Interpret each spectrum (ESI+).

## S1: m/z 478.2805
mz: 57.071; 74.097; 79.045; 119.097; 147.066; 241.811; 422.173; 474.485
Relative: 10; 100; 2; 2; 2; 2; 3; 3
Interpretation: Candidate ion formulas, none certain: C26H40NO7+, score 0.74. Under C26H40NO7+: assigned ions: 74.097 C4H12N+, 57.071 C4H9+. Retention 432 s.

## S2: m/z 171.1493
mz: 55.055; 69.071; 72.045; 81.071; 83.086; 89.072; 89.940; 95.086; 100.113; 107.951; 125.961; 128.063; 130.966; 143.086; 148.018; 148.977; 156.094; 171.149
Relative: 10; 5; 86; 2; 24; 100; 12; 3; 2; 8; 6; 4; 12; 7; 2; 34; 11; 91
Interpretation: Ion C9H19N2O+, likely [M+H]+ of C9H18N2O; structure open. Retention 434 s.
Annotated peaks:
  55.055 = C4H7+ loss of C5H12N2O
  69.071 = C5H9+ loss of C4H10N2O
  72.045 = C3H6NO+ loss of C6H13N
  83.086 = C6H11+ loss of C3H8N2O
  89.072 = C3H9N2O+ loss of C6H10
  171.149 = C9H19N2O+ precursor
Ranked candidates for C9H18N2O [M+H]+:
  49% 3-Cyclohexyl-1,1-dimethylurea, CN(C)C(=O)NC1CCCCC1
  51% none of these

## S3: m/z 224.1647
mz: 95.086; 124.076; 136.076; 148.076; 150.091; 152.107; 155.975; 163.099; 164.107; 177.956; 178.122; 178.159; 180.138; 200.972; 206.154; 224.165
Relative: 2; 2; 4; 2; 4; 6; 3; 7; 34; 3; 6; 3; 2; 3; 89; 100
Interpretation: Ion C13H22NO2+, likely [M+H]+ of C13H21NO2; structure open. Retention 436 s.
Annotated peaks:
  136.076 = C8H10NO+ loss of C5H12O
  150.091 = C9H12NO+ loss of C4H10O
  152.107 = C9H14NO+ loss of C4H8O
  164.107 = C10H14NO+ loss of C3H8O
  206.154 = C13H20NO+ loss of H2O
  224.165 = C13H22NO2+ precursor

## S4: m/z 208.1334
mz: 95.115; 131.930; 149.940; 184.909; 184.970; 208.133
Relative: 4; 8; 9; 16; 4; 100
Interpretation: Likely inorganic or metal-containing ion. A better scan would help confirm this. Retention 440 s.

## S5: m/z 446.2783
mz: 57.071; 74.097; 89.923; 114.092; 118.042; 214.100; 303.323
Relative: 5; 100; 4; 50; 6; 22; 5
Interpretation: By mass alone: 114.092 C6H12NO+, 74.097 C4H12N+. Retention 442 s.

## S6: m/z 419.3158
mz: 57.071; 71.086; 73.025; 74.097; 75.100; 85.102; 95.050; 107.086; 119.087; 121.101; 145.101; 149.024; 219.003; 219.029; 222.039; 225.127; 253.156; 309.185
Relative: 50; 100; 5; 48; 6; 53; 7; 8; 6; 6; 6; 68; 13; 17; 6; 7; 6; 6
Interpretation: Ion C26H43O4+, likely [M+H]+ of C26H42O4; structure open. Class: Benzene and substituted derivatives. Retention 445 s.
Annotated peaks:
  57.071 = C4H9+
  71.086 = C5H11+
  85.102 = C6H13+
  95.050 = C6H7O+
  107.086 = C8H11+
  119.087 = C9H11+
  121.101 = C9H13+
  145.101 = C11H13+
  149.024 = C8H5O3+
Ranked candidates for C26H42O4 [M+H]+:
  30% Diisononyl phthalate, CC(C)CCCCCCOC(=O)c1ccccc1C(=O)OCCCCCCC(C)C
  8% Bis(3,5,5-trimethylhexyl) phthalate, CC(CCOC(=O)c1ccccc1C(=O)OCCC(C)CC(C)(C)C)CC(C)(C)C
  6% Maxacalcitol, C=C1C(=CC=C2CCCC3(C)C2CCC3C(C)OCCC(C)(C)O)CC(O)CC1O
  4% bis(2,4-dimethylheptyl) benzene-1,2-dicarboxylate, CCCC(C)CC(C)COC(=O)c1ccccc1C(=O)OCC(C)CC(C)CCC
  3% CC(C)CCCCCCCOC(=O)c1ccccc1C(=O)OCCCCCC(C)C
  49% none of these

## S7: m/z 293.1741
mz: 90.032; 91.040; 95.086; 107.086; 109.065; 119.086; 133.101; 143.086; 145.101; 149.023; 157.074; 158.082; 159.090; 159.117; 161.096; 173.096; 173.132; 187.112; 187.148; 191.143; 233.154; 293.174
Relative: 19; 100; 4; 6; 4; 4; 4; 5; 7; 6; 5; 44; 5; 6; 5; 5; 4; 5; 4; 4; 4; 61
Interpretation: By mass alone: 159.117 C12H15+, 107.086 C8H11+. Candidate ion formulas, none certain: C16H22N4Na+, score 0.08. Retention 446 s.

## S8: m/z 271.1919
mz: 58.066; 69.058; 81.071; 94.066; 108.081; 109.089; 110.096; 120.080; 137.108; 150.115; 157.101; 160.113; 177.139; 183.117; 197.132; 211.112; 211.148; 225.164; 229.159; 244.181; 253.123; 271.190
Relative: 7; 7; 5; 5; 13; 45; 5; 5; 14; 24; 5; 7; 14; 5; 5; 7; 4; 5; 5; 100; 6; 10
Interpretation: Mass differences fit HCN to 244.181. By mass alone: 160.113 C11H14N+, 137.108 C8H13N2+, 108.081 C7H10N+, 81.071 C6H9+. Retention 447 s.

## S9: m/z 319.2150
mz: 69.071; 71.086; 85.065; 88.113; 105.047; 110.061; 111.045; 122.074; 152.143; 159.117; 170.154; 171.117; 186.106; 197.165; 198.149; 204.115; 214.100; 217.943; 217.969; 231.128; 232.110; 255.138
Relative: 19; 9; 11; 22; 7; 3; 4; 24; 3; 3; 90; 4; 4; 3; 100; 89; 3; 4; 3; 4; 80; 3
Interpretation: By mass alone: 170.154 C10H20NO+, 88.113 C5H14N+, 85.065 C5H9O+, 71.086 C5H11+, 69.071 C5H9+. Retention 448 s.

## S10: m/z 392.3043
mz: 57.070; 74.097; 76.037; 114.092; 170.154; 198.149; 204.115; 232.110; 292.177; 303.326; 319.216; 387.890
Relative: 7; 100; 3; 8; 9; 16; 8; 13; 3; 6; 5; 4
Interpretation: By mass alone: 114.092 C6H12NO+, 74.097 C4H12N+, 57.070 C4H9+. Retention 448 s.

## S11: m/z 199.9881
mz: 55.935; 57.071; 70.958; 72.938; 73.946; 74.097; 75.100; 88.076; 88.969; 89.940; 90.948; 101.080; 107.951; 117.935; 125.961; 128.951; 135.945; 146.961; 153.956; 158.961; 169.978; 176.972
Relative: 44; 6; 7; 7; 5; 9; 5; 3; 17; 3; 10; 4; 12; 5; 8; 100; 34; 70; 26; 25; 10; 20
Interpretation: Likely inorganic or metal-containing ion. Retention 450 s.

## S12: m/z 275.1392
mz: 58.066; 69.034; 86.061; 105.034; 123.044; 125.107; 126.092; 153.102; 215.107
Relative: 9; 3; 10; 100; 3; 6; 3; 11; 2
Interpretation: Best ion formula, uncertain: C15H19N2O3+. Retention 450 s.
Annotated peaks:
  58.066 = C3H8N+
  86.061 = C4H8NO+ loss of C11H11NO2
  105.034 = C7H5O+ loss of C8H14N2O2
  125.107 = C7H13N2+ loss of C8H6O3
  153.102 = C8H13N2O+ loss of C7H6O2

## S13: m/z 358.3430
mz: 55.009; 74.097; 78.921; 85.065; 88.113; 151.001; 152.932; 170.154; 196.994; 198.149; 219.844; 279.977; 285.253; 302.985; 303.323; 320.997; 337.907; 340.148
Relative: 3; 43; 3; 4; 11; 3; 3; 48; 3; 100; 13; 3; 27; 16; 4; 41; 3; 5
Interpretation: By mass alone: 170.154 C10H20NO+, 88.113 C5H14N+, 74.097 C4H12N+. Candidate ion formulas, none certain: C20H44N3O2+, score 0.10. Retention 450 s.

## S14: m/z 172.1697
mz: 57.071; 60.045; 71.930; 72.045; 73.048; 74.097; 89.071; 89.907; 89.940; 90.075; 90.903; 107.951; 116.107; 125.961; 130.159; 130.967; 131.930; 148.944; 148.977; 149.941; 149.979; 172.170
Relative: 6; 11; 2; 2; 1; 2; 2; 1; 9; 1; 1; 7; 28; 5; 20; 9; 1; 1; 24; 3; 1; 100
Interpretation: [M+H]+ of C10H21NO; best candidate, uncertain: N,N-Dibutylacetamide, CCCCN(CCCC)C(C)=O. Class: Carboxylic acids and derivatives. Retention 453 s.
Annotated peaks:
  57.071 = C4H9+ loss of C6H13NO
  60.045 = C2H6NO+ loss of C8H16
  72.045 = C3H6NO+ loss of C7H16
  74.097 = C4H12N+ loss of C6H10O
  116.107 = C6H14NO+ loss of C4H8
  130.159 = C8H20N+ loss of C2H2O
  172.170 = C10H22NO+ precursor
Ranked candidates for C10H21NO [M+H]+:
  67% N,N-Dibutylacetamide, CCCCN(CCCC)C(C)=O
  33% none of these

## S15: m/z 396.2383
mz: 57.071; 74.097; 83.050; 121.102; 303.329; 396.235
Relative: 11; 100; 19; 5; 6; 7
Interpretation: Best ion formula, uncertain: C21H34NO6+. A better scan would help confirm this. Retention 453 s.
Annotated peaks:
  57.071 = C4H9+
  74.097 = C4H12N+
  83.050 = C5H7O+
  121.102 = C9H13+
  396.235 = C21H34NO6+ precursor

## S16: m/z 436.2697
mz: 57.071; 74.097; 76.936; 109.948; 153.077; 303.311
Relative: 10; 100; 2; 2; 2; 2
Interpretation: Best ion formula, uncertain: C24H38NO6+. A better scan would help confirm this. Retention 454 s.
Annotated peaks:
  57.071 = C4H9+
  74.097 = C4H12N+

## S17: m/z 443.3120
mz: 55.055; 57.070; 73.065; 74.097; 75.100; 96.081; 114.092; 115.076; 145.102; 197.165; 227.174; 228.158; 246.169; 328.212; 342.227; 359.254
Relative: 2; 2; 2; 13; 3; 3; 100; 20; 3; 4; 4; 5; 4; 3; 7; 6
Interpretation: Candidate ion formulas, none certain: C23H43N2O6+, score 0.69. Under C23H43N2O6+: assigned ions: 115.076 C6H11O2+, 114.092 C6H12NO+, 74.097 C4H12N+. Retention 454 s.

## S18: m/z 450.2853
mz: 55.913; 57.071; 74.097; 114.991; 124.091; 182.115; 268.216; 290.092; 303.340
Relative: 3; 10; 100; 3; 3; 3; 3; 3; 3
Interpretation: By mass alone: 74.097 C4H12N+. Candidate ion formulas, none certain: C25H40NO6+, score 0.45. Retention 456 s.

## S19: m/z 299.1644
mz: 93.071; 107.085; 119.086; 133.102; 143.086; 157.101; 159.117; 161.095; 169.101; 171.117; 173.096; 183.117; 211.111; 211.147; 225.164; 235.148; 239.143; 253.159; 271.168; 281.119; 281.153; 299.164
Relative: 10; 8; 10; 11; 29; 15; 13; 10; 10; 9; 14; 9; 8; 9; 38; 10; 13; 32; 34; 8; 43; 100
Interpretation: Composition C19H23O3+; not identified further. Retention 457 s.
Annotated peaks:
  93.071 = C7H9+
  107.085 = C8H11+ loss of C11H12O3
  119.086 = C9H11+ loss of C10H12O3
  133.102 = C10H13+ loss of C9H10O3
  143.086 = C11H11+ loss of C8H12O3
  157.101 = C12H13+ loss of C7H10O3
  159.117 = C12H15+ loss of C7H8O3
  169.101 = C13H13+ loss of C6H10O3
  171.117 = C13H15+ loss of C6H8O3
  173.096 = C12H13O+ loss of C7H10O2
  183.117 = C14H15+ loss of C5H8O3
  225.164 = C17H21+ loss of C2H2O3
  235.148 = C18H19+ loss of CH2O2 + H2O
  253.159 = C18H21O+ loss of CH2O2
  299.164 = C19H23O3+ precursor

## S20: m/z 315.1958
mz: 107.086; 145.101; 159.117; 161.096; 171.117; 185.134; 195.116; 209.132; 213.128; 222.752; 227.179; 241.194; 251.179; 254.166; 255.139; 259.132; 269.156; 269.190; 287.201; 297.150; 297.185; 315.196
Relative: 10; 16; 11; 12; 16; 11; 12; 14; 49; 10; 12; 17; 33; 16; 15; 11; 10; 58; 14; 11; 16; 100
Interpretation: Composition C20H27O3+; not identified further. Retention 457 s.
Annotated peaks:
  107.086 = C8H11+
  145.101 = C11H13+ loss of C9H14O3
  159.117 = C12H15+ loss of C8H12O3
  161.096 = C11H13O+ loss of C9H14O2
  171.117 = C13H15+ loss of C7H12O3
  185.134 = C14H17+ loss of C6H10O3
  213.128 = C15H17O+ loss of C5H10O2
  227.179 = C17H23+ loss of C3H4O3
  251.179 = C19H23+ loss of CH2O2 + H2O
  255.139 = C17H19O2+ loss of C3H8O
  287.201 = C19H27O2+ loss of CO
  297.185 = C20H25O2+ loss of H2O
  315.196 = C20H27O3+ precursor

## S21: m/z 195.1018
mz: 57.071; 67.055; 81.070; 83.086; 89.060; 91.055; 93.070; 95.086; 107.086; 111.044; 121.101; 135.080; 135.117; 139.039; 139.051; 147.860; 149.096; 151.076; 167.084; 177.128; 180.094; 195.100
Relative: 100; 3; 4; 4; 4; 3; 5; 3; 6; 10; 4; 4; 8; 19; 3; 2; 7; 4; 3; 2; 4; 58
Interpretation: Mass differences fit C4H8 to 139.039. By mass alone: 139.039 C7H7O3+, 111.044 C6H7O2+, 107.086 C8H11+. Retention 458 s.

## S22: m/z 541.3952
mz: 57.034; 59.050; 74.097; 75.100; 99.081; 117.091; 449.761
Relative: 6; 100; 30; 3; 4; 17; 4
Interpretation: [M+H]+ of C27H56O10, probably PPG (9), CC(O)COC(C)COC(C)COC(C)COC(C)COC(C)COC(C)COC(C)COC(C)CO. Class: Organooxygen compounds. Retention 458 s.
Annotated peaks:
  57.034 = C3H5O+
  59.050 = C3H7O+
  117.091 = C6H13O2+
Ranked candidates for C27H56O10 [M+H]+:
  72% PPG (9), CC(O)COC(C)COC(C)COC(C)COC(C)COC(C)COC(C)COC(C)COC(C)CO
  28% none of these

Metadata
Source given for the study: environmental samples
Instrument: Q Exactive HF
Study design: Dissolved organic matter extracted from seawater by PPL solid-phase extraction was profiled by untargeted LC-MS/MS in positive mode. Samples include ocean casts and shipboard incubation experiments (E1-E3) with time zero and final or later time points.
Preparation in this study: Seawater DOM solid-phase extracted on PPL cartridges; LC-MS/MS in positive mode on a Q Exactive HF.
Method: LC-MS/MS positive mode, Q Exactive HF
Setting: incubation experiment E2
Extract: PPL solid-phase extraction
Material: seawater dissolved organic matter
Data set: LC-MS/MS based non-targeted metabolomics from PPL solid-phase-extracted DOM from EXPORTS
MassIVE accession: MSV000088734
